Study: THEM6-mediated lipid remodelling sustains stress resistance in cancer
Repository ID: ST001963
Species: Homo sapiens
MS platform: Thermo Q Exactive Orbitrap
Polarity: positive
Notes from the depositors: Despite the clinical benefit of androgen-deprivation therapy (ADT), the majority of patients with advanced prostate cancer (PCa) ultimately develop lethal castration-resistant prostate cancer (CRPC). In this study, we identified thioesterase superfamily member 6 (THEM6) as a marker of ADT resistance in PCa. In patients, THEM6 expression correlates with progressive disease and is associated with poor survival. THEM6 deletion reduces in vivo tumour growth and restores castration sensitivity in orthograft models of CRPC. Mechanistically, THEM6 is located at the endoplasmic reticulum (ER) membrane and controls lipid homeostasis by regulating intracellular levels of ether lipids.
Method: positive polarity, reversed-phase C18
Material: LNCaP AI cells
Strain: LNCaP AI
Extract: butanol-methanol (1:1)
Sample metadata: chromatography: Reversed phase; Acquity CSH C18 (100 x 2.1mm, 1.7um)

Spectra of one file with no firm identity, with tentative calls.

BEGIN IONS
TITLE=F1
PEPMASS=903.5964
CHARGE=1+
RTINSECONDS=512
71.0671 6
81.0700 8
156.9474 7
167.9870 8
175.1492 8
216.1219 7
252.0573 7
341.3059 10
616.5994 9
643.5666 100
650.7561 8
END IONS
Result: Ion formula probably C48H88O13P+.
Fragment ions: 81.0700 C6H9+; 175.1492 C13H19+; 341.3059 C21H41O3+; 643.5666 C42H75O4+

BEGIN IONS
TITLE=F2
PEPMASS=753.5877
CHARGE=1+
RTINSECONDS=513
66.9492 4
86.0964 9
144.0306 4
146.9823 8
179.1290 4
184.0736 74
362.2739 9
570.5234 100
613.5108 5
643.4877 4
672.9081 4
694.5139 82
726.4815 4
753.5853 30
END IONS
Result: Likely the lipid SM 36:1;O2 (C41H83N2O6P, [M+Na]+).
Fragment ions: 86.0964 C5H12N+; 146.9823 C2H5NaO4P+; 694.5139 C38H74NNaO6P+ loss of C3H9N; 753.5853 C41H83N2NaO6P+ precursor

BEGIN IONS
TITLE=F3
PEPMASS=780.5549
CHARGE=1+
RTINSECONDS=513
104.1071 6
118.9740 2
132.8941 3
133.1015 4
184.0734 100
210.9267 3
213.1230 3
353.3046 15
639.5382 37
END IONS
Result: Ion formula probably C42H80NNaO8P+. Another ion of the same compound would help confirm this.
Fragment ions: 104.1071 C5H14NO+; 353.3046 C22H41O3+

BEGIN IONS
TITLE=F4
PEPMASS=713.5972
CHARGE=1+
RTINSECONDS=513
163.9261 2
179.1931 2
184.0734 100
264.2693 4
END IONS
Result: Likely the lipid SM 36:1;O2 (C41H83N2O6P, [M+H-H2O]+).
Fragment ions: 184.0734 C5H15NO4P+

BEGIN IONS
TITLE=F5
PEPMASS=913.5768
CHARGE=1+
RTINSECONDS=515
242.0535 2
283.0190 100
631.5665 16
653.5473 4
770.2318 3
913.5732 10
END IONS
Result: A weak lead: PI 38:2, C47H87O13P, [M+Na]+. Another ion of the same compound would help confirm this.
Fragment ions: 283.0190 C6H13NaO9P+; 913.5732 C47H87NaO13P+ precursor

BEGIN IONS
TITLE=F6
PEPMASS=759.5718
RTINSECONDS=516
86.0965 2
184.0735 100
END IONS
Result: Likely the lipid PC 34:2 (C42H80NO8P, [M+H]+). The selected precursor is its M+1 isotope peak.

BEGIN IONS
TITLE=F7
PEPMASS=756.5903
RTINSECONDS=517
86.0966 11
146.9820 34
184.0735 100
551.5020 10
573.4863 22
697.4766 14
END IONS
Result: Ion formula probably C43H83NO7P+.
Fragment ions: 86.0966 C5H12N+; 184.0735 C5H15NO4P+; 551.5020 C35H67O4+; 573.4863 C37H65O4+

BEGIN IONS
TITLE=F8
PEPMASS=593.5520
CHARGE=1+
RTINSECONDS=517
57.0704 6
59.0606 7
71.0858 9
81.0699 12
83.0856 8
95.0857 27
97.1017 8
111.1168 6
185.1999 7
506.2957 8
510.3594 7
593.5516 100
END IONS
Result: Ion formula probably C38H73O4+.
Fragment ions: 57.0704 C4H9+; 71.0858 C5H11+; 81.0699 C6H9+; 83.0856 C6H11+; 95.0857 C7H11+; 97.1017 C7H13+; 111.1168 C8H15+; 593.5516 C38H73O4+ precursor
Chance of each structure for C38H72O4 [M+H]+: CCCCCCCCCCCCCCCCCC(O)C(O)CCCCCCCCCCCCCCC1=CC(C)OC1=O: 0.06; CCCCCCCCCCCC(O)C(O)CCCCCCCCCCCCCCCCCCCCC1=CC(C)OC1=O: 0.04; 2-octadecanoyloxyethenyl octadecanoate, CCCCCCCCCCCCCCCCCC(=O)OC=COC(=O)CCCCCCCCCCCCCCCCC: 0.03; something else: 0.87

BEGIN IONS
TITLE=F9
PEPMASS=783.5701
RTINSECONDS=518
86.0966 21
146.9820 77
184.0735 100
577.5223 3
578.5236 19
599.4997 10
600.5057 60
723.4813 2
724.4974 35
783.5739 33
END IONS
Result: Ion formula probably C43H80N2O8P+. Another ion of the same compound would help confirm this.
Fragment ions: 86.0966 C5H12N+; 184.0735 C5H15NO4P+; 783.5739 C43H80N2O8P+ precursor

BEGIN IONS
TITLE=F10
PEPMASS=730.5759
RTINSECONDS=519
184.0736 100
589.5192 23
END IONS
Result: Ion formula probably C41H81NO7P+.
Fragment ions: 184.0736 C5H15NO4P+; 589.5192 C38H69O4+

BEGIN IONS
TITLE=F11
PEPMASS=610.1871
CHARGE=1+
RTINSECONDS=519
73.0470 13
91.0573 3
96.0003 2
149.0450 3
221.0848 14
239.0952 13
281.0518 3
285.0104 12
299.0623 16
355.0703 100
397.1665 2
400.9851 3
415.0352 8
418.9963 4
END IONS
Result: Reads as siloxane background ion.

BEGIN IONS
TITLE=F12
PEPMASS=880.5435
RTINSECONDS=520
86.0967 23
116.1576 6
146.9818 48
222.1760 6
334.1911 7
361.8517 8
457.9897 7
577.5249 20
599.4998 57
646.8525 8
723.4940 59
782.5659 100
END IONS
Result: Mass differences fit H3PO4 to 782.5659. Low-mass fragments fit 86.0967 C5H12N+. Commonly read as 86.0967 (leucine or isoleucine immonium), though other structures fit.

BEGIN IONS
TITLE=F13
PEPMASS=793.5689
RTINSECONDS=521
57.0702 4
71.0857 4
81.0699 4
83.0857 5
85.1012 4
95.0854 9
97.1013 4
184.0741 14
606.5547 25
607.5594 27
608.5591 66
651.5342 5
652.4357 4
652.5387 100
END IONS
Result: Low-mass fragments fit 95.0854 C7H11+, 83.0857 C6H11+.

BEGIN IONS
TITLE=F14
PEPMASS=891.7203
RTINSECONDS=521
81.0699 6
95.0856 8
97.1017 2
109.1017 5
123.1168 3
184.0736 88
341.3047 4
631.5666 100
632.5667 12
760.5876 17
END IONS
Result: Low-mass fragments fit 109.1017 C8H13+, 95.0856 C7H11+, 81.0699 C6H9+.

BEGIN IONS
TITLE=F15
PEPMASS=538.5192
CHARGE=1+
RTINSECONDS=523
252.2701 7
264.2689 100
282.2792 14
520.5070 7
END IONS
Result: A weak lead: Cer 34:1;O2, C34H67NO3, [M+H]+.
Fragment ions: 264.2689 C18H34N+; 282.2792 C18H36NO+
